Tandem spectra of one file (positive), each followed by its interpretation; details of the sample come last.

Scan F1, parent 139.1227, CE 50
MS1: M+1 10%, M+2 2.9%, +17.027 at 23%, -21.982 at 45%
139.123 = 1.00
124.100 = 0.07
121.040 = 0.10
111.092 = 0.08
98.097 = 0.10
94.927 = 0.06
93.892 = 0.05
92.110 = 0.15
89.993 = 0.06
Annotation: Composition C8H15N2+; not identified further. tR 12.8 min.

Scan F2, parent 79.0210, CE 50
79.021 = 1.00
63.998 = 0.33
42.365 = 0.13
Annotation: [M+H]+ of C2H6OS, probably Dimethyl sulfoxide, C[S+](C)[O-]. A better scan would help confirm this. tR 12.8 min.
Ranked candidates for C2H6OS [M+H]+: Dimethyl sulfoxide, C[S+](C)[O-], p=84%; other, p=16%

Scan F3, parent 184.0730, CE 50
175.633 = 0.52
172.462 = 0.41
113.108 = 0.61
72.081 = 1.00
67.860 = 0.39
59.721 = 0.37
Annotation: Composition C5H15NO4P+; not identified further. A better scan would help confirm this. Much of the strong signal is not assigned to this ion. The spectrum may be mixed. tR 12.8 min.

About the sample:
MS platform: Thermo Orbitrap Exploris 240
Run type: pooled QC
Run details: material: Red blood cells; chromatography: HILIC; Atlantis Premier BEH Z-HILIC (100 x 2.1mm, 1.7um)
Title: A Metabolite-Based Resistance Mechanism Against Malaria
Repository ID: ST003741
